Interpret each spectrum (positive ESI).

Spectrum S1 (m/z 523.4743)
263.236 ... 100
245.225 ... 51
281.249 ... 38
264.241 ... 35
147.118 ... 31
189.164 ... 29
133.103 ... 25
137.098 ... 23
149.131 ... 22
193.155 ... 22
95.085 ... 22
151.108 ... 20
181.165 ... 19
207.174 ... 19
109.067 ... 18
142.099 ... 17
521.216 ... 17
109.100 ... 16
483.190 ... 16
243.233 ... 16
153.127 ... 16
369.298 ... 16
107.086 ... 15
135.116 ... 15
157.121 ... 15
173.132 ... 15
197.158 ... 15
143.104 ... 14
Best ion formula, uncertain: C33H63O4+. (p = 0.60). tR 439 s.
Annotated peaks: m/z 95.085 C7H11+; m/z 107.086 C8H11+; m/z 109.100 C8H13+; m/z 135.116 C10H15+; m/z 143.104 C8H15O2+; m/z 147.118 C11H15+; m/z 149.131 C11H17+; m/z 153.127 C10H17O+; m/z 157.121 C9H17O2+; m/z 173.132 C13H17+; m/z 189.164 C14H21+; m/z 207.174 C14H23O+; m/z 243.233 C15H31O2+; m/z 245.225 C18H29+; m/z 263.236 C18H31O+; m/z 281.249 C18H33O2+; m/z 369.298 C22H41O4+

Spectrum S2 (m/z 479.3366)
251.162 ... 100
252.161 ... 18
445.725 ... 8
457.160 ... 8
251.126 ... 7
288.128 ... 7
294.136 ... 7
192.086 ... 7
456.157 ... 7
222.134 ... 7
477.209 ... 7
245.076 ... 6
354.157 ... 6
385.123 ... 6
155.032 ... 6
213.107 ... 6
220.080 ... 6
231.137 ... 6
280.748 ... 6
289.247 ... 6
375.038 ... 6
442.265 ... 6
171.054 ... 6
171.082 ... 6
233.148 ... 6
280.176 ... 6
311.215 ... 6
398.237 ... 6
Best ion formula, uncertain: C28H47O6+. (p = 0.59). tR 231 s.
Annotated peaks: m/z 155.032 C7H7O4+; m/z 231.137 C15H19O2+; m/z 251.126 C14H19O4+; m/z 251.162 C15H23O3+

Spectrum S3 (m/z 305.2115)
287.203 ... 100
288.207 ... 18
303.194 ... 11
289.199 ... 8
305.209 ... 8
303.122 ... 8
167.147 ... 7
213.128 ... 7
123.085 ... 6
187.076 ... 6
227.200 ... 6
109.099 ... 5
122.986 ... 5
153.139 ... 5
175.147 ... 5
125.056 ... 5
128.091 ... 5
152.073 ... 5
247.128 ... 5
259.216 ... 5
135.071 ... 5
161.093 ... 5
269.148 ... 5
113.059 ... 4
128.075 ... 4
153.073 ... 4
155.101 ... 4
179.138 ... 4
Best ion formula, uncertain: C19H29O3+. tR 300 s.

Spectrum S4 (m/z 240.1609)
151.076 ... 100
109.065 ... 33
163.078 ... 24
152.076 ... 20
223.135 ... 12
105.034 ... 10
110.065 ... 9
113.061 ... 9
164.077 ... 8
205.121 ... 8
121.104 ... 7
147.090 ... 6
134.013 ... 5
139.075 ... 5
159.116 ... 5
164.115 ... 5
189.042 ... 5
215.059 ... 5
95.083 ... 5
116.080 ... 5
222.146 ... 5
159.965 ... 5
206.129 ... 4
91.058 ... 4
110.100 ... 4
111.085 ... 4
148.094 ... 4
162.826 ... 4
Best ion formula, uncertain: C13H22NO3+. (p = 0.89). tR 253 s.
Annotated peaks: m/z 95.083 C7H11+; m/z 105.034 C7H5O+; m/z 109.065 C7H9O+; m/z 139.075 C8H11O2+; m/z 151.076 C9H11O2+ (C4H11NO lost); m/z 159.116 C12H15+ (CH7NO3 lost); m/z 205.121 C13H17O2+ (H2O + NH3 lost); m/z 222.146 C13H20NO2+ (H2O lost)

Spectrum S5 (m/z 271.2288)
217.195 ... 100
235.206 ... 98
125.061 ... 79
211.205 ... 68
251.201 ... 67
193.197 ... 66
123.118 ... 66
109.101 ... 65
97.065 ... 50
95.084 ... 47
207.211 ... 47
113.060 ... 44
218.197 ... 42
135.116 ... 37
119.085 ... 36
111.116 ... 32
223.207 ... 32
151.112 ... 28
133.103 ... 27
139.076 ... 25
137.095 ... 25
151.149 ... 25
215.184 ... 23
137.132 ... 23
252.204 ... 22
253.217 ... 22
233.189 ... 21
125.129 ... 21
Best ion formula, uncertain: C16H31O3+. (p = 0.61). tR 377 s.
Annotated peaks: m/z 95.084 C7H11+; m/z 97.065 C6H9O+; m/z 109.101 C8H13+; m/z 111.116 C8H15+; m/z 113.060 C6H9O2+; m/z 119.085 C9H11+; m/z 123.118 C9H15+; m/z 125.061 C7H9O2+; m/z 135.116 C10H15+; m/z 137.095 C9H13O+; m/z 137.132 C10H17+; m/z 139.076 C8H11O2+; m/z 151.149 C11H19+; m/z 207.211 C15H27+ (CH2O2 + H2O lost); m/z 211.205 C14H27O+ (C2H4O2 lost); m/z 217.195 C16H25+ (3 H2O lost); m/z 235.206 C16H27O+ (2 H2O lost); m/z 253.217 C16H29O2+ (H2O lost)

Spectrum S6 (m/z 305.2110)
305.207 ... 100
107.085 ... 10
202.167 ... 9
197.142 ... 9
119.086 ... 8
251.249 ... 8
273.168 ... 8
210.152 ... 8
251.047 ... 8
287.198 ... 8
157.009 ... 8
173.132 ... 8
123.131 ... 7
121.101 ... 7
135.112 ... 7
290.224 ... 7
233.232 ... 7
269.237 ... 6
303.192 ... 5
Best ion formula, uncertain: C19H29O3+. tR 374 s.

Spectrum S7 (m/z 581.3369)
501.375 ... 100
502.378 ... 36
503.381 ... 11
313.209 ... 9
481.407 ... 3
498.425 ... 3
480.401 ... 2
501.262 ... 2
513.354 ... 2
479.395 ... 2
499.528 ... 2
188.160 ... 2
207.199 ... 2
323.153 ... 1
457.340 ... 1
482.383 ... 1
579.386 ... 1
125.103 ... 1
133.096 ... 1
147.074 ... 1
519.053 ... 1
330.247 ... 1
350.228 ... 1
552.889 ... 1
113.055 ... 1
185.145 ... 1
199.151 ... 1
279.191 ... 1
Likely formula C26H54O10S ([M+Na]+, ion C26H54NaO10S+). (p = 0.85). tR 452 s.
Annotated peaks: m/z 501.375 C26H54NaO7+ (SO3 lost)
Candidates for C26H54O10S [M+Na]+, with the chance of each: CCCCCCCCCCCCCCOCCOCCOCCOCCOCCOCCOS(=O)(=O)O: 46%; other: 54%

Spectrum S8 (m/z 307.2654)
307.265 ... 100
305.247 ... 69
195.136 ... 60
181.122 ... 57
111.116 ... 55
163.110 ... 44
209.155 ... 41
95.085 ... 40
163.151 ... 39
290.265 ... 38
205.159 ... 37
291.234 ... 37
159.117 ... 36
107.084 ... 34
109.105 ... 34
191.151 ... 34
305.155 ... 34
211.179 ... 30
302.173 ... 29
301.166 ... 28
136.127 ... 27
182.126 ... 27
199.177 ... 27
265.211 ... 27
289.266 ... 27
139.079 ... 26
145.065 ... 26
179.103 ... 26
Best ion formula, uncertain: C20H35O2+. tR 399 s.

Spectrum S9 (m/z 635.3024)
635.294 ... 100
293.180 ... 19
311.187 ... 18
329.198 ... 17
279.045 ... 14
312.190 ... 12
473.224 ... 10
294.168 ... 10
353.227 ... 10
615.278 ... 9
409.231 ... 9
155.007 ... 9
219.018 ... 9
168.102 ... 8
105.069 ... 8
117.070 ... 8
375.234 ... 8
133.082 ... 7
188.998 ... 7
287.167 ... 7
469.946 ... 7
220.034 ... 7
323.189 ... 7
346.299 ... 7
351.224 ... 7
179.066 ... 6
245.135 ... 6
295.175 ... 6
Best ion formula, uncertain: C28H52KO13+. Another ion of the same compound would help confirm this. (p = 0.72). tR 266 s.
Annotated peaks: m/z 105.069 C8H9+; m/z 117.070 C9H9+; m/z 219.018 C13H8KO+; m/z 245.135 C12H21O5+; m/z 295.175 C13H27O7+; m/z 311.187 C17H27O5+; m/z 351.224 C19H36KO3+; m/z 353.227 C20H33O5+; m/z 375.234 C19H35O7+; m/z 409.231 C21H38KO5+; m/z 635.294 C28H52KO13+ precursor

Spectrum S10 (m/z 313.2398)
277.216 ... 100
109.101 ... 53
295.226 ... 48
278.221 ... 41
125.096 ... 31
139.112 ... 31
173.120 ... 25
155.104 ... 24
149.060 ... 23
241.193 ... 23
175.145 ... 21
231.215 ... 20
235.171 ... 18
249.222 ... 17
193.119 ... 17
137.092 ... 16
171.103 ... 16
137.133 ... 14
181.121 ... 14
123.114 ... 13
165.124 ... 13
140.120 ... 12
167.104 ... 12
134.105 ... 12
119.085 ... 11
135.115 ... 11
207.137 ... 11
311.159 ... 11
Best ion formula, uncertain: C18H33O4+. (p = 0.58). tR 246 s.
Annotated peaks: m/z 109.101 C8H13+; m/z 119.085 C9H11+; m/z 125.096 C8H13O+; m/z 135.115 C10H15+; m/z 137.133 C10H17+; m/z 139.112 C9H15O+; m/z 149.060 C9H9O2+; m/z 155.104 C9H15O2+; m/z 181.121 C11H17O2+; m/z 235.171 C15H23O2+ (C3H10O2 lost); m/z 241.193 C18H25+ (H8O4 lost); m/z 249.222 C17H29O+ (CH2O2 + H2O lost); m/z 277.216 C18H29O2+ (2 H2O lost); m/z 295.226 C18H31O3+ (H2O lost)

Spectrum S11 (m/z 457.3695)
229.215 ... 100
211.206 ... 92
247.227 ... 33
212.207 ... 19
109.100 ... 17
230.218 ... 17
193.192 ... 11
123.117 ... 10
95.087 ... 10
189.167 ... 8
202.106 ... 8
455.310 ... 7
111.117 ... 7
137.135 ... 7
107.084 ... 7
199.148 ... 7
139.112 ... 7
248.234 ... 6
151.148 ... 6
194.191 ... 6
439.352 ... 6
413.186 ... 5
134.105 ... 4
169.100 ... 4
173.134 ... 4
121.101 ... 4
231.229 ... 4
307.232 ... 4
Best ion formula, uncertain: C30H49O3+. (p = 0.68). tR 418 s.
Annotated peaks: m/z 95.087 C7H11+; m/z 107.084 C8H11+; m/z 109.100 C8H13+; m/z 111.117 C8H15+; m/z 123.117 C9H15+; m/z 139.112 C9H15O+; m/z 151.148 C11H19+; m/z 169.100 C13H13+; m/z 199.148 C15H19+; m/z 211.206 C14H27O+; m/z 229.215 C14H29O2+; m/z 247.227 C14H31O3+; m/z 439.352 C30H47O2+ (H2O lost)
Candidates for C30H48O3 [M+H]+, with the chance of each: Beta-Boswellic acid, CC1CCC2(C)CCC3(C)C(=CCC4C5(C)CCC(O)C(C)(C(=O)O)C5CCC43C)C2C1C: 11%; Bryonolic acid, CC1(C(=O)O)CCC2(C)CCC3(C)C4=C(CCC3(C)C2C1)C1(C)CCC(O)C(C)(C)C1CC4: 3%; other: 86%

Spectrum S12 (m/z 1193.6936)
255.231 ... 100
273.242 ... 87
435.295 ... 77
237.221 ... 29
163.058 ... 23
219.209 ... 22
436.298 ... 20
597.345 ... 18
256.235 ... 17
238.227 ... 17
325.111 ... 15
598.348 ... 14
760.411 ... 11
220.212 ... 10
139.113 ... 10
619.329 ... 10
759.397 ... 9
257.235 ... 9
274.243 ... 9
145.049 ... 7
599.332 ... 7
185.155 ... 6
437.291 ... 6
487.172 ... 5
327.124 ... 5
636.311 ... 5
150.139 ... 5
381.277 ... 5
Best ion formula, uncertain: C56H105O26+. Another ion of the same compound would help confirm this. (p = 0.70). tR 265 s.
Annotated peaks: m/z 139.113 C9H15O+; m/z 145.049 C6H9O4+; m/z 163.058 C6H11O5+; m/z 185.155 C11H21O2+; m/z 219.209 C16H27+; m/z 237.221 C16H29O+; m/z 255.231 C16H31O2+; m/z 273.242 C16H33O3+; m/z 325.111 C12H21O10+; m/z 381.277 C26H37O2+; m/z 435.295 C22H43O8+; m/z 437.291 C25H41O6+; m/z 759.397 C34H63O18+

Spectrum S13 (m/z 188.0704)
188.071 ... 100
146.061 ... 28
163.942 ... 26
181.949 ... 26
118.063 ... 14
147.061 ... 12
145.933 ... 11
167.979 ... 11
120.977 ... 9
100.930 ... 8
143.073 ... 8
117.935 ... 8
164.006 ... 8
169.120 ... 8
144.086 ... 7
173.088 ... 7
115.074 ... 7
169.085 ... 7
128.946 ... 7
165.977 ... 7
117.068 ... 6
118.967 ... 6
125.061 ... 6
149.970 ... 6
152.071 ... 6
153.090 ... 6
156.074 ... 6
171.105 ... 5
Best ion formula, uncertain: C11H10NO2+. tR 67 s.

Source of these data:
Organism or sample type: Homo sapiens
Acquired on: maXis
Material: skin swab
Data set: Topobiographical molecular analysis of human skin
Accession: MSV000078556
